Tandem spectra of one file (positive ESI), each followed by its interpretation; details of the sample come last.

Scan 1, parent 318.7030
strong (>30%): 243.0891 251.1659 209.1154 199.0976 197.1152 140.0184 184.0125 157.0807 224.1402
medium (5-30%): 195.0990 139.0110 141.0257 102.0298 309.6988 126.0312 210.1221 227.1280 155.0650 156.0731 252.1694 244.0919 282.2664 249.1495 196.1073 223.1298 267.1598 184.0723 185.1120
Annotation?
No formula scored well. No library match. RT 280 s.

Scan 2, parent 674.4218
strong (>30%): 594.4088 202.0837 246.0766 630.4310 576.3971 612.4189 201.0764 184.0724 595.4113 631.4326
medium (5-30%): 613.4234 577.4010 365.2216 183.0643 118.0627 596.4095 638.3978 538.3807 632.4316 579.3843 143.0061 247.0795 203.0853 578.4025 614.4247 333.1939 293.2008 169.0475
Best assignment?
Losses from the precursor: 2 H2O to 638.3978, CO2 to 630.4310. No formula scored well. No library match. RT 286 s.

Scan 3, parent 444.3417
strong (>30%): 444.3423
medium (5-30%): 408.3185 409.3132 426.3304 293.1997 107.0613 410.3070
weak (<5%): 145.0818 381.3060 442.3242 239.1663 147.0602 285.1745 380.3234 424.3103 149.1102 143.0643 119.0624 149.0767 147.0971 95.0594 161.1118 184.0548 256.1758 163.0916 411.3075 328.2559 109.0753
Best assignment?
Losses from the precursor: H2O to 426.3304, 2 H2O to 408.3185, CH2O2 + H2O to 380.3234. By mass alone: 109.0753 C6H9N2+. No formula scored well. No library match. RT 308 s.

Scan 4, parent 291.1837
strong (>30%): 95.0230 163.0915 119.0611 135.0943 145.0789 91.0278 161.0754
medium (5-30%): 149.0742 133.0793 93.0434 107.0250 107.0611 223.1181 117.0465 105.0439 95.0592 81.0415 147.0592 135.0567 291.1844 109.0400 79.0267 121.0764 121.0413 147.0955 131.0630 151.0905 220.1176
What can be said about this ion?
By mass alone: 121.0764 C7H9N2+, 109.0400 C5H5N2O+, 105.0439 C6H5N2+. No formula scored well. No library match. RT 273 s.

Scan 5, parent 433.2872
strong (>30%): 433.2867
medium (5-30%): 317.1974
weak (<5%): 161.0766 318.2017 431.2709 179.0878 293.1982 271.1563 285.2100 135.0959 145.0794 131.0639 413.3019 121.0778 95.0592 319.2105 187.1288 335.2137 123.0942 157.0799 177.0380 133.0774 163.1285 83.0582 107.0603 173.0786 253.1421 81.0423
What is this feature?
By mass alone: 107.0603 C6H7N2+. No formula scored well. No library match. RT 356 s.

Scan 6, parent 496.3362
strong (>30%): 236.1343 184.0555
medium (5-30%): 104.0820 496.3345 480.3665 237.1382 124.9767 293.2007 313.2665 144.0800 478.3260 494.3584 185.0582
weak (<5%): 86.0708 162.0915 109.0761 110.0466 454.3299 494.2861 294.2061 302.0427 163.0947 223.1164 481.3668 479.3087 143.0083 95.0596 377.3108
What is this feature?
By mass alone: 144.0800 C10H10N+, 104.0820 C3H10N3O+. No formula scored well. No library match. RT 301 s.

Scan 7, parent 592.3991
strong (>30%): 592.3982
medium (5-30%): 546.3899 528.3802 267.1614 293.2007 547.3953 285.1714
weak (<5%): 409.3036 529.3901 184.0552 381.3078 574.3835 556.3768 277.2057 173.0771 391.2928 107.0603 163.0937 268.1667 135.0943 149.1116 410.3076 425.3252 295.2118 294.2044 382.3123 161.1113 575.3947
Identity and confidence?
Losses from the precursor: 2 H2O to 556.3768, CH2O2 + H2O to 528.3802. By mass alone: 107.0603 C6H7N2+. No formula scored well. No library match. RT 332 s.

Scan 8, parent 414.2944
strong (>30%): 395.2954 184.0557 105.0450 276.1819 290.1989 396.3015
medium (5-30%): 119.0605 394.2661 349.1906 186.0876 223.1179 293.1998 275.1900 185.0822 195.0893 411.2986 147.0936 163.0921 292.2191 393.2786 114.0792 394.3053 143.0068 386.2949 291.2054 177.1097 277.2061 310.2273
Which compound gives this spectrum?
By mass alone: 119.0605 C7H7N2+, 105.0450 C6H5N2+. No formula scored well. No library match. RT 271 s.

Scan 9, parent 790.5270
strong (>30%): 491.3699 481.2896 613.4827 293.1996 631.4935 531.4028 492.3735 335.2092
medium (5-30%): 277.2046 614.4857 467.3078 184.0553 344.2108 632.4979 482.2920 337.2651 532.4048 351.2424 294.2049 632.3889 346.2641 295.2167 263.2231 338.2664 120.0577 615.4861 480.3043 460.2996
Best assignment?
Ion formula probably C48H72NO8+. Another ion of the same compound would help confirm this. Estimated probability 0.67. RT 329 s.
Assigned peaks: 263.2231 C14H31O4+; 277.2046 C17H27NO2+•; 335.2092 C19H29NO4+•; 491.3699 C37H47+; 531.4028 C33H55O5+; 613.4827 C39H65O5+; 631.4935 C39H67O6+

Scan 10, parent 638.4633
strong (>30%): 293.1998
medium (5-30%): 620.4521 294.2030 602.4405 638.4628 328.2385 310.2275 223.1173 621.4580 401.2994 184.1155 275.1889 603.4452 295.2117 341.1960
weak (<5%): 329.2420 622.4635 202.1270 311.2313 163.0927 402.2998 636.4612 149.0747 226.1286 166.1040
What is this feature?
Losses from the precursor: H2O to 620.4521, 2 H2O to 602.4405. No formula scored well. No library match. RT 306 s.

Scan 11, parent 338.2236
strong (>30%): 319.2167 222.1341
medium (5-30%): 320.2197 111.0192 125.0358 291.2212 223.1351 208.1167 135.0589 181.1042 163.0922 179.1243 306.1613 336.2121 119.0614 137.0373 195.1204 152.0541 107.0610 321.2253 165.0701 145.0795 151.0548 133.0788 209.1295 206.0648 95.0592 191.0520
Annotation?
By mass alone: 111.0192 C4H3N2O2+. No formula scored well. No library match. RT 288 s.

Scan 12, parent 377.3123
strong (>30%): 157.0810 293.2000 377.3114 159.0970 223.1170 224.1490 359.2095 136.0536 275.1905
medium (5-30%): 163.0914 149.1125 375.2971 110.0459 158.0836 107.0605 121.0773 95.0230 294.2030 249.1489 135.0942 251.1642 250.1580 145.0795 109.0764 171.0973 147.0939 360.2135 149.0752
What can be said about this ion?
By mass alone: 109.0764 C6H9N2+, 107.0605 C6H7N2+. No formula scored well. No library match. RT 284 s.

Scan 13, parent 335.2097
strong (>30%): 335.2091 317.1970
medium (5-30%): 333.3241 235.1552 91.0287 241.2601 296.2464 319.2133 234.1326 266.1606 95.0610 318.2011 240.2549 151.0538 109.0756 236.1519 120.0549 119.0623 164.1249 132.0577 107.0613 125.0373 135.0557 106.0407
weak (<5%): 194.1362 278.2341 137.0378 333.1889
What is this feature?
By mass alone: 120.0549 C6H6N3+, 109.0756 C6H9N2+, 95.0610 C5H7N2+, 91.0287 C5H3N2+. No formula scored well. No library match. RT 323 s.

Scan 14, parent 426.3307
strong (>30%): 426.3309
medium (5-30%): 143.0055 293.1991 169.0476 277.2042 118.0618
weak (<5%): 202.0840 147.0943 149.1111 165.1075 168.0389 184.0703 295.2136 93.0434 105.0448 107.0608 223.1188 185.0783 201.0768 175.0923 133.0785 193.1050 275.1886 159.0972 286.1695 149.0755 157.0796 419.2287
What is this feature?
By mass alone: 107.0608 C6H7N2+, 105.0448 C6H5N2+. No formula scored well. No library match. RT 295 s.

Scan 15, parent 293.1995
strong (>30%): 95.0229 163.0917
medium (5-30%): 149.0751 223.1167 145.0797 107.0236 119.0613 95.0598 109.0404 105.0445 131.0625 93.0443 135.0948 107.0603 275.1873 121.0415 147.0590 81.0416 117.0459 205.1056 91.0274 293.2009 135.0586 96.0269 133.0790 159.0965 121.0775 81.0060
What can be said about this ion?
By mass alone: 107.0603 C6H7N2+, 105.0445 C6H5N2+, 95.0598 C5H7N2+, 93.0443 C5H5N2+. No formula scored well. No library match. RT 366 s.

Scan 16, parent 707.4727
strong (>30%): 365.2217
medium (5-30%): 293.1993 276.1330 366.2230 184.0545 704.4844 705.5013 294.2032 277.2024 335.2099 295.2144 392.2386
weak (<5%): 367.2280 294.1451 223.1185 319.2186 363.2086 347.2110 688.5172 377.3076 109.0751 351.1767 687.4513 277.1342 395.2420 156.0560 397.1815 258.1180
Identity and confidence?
Ranked ion formulas (unconfirmed): C35H67N2O12+ (79% of fragment height). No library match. RT 325 s.

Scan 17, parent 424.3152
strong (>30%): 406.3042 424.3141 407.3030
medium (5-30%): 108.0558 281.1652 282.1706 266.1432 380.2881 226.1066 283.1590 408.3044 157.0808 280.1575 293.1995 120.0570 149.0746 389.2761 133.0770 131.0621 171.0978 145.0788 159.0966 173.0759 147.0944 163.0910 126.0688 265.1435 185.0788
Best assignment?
Losses from the precursor: H2O to 406.3042. No formula scored well. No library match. RT 315 s.

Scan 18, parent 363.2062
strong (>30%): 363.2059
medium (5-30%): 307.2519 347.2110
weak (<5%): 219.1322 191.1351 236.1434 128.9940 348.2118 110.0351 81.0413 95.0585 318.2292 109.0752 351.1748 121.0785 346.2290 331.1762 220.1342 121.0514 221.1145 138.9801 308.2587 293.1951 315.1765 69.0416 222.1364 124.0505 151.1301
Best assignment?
By mass alone: 124.0505 C5H6N3O+, 109.0752 C6H9N2+. No formula scored well. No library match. RT 320 s.

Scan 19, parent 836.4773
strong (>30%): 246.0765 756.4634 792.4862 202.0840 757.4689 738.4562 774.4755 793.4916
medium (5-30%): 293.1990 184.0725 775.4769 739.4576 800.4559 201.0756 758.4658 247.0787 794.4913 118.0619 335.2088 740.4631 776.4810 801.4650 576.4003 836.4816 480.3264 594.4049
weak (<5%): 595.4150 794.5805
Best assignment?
Losses from the precursor: 2 H2O to 800.4559, CO2 to 792.4862. No formula scored well. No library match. RT 271 s.

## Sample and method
Species: Ramariopsis kunzei
Instrument: impact HD
Study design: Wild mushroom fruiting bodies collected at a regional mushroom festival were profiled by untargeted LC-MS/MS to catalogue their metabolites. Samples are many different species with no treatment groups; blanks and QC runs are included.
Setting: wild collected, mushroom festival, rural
Material: mushroom fruiting body tissue
Extract: methanol
Dataset: Mount Pisgah Mushrooms 2019 Samples
